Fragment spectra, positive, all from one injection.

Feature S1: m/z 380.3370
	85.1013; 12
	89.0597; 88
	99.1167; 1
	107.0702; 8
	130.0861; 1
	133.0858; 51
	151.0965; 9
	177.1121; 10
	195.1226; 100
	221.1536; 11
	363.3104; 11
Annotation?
Losses from the precursor: NH3 to 363.3104. Tentatively 3,6,9,12-Tetraoxatetracosan-1-ol, CCCCCCCCCCCCOCCOCCOCCOCCO or a related isomer (C20H42O5, [M+NH4]+). Class: Organooxygen compounds. Confidence 0.68. tR 10.9 min.
Chance of each structure for C20H42O5 [M+NH4]+: 3,6,9,12-Tetraoxatetracosan-1-ol, CCCCCCCCCCCCOCCOCCOCCOCCO, p=68%; 2-[2-[2-(2-dodecan-2-yloxyethoxy)ethoxy]ethoxy]ethanol, CCCCCCCCCCC(C)OCCOCCOCCOCCO, p=9%; 2-[2-[2-(2-dodecan-3-yloxyethoxy)ethoxy]ethoxy]ethanol, CCCCCCCCCC(CC)OCCOCCOCCOCCO, p=6%; none of these, p=17%

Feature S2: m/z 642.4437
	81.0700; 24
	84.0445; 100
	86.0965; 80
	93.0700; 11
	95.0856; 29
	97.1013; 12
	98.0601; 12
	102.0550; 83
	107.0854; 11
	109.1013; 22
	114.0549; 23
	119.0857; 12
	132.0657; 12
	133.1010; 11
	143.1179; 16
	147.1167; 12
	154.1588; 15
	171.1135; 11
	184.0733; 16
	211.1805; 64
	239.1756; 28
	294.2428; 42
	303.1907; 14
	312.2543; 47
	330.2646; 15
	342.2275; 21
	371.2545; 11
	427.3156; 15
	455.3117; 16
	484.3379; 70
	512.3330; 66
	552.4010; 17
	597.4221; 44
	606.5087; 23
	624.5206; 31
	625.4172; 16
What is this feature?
Losses from the precursor: NH3 to 625.4172, CH3NO to 597.4221. Ion C32H60N5O8+, likely [M+NH4]+ of C32H56N4O8; structure open. Class: Peptidomimetics. A better scan would help confirm this. Confidence 0.85. tR 10.8 min.

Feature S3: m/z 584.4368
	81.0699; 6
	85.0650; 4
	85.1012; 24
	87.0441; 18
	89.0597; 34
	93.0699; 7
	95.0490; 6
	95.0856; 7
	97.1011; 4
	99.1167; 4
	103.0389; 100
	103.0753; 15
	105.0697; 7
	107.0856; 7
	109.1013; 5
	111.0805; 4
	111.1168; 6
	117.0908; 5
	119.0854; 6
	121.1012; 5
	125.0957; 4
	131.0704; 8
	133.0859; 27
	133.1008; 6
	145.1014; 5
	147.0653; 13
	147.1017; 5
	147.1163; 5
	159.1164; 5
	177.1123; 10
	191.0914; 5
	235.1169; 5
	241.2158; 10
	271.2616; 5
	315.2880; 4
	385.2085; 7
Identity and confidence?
Ion C29H62NO10+, likely [M+NH4]+ of C29H58O10; structure open. Class: Carboxylic acids and derivatives. Confidence 0.89. tR 10.8 min.
Chance of each structure for C29H58O10 [M+NH4]+: CCCCCCCCCCCCCOCCOCCOCCOCCOCCOCCOCCOCC(=O)O, p=41%; none of these, p=59%

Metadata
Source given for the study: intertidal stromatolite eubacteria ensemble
MS platform: Q Exactive
Study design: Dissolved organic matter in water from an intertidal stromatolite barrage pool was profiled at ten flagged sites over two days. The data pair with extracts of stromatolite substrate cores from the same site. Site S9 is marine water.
Sample: site: S3; method: C18 reverse phase, positive ESI, Q Exactive; setting: stromatolite barrage pool; material: pool water (dissolved organic matter)
Study: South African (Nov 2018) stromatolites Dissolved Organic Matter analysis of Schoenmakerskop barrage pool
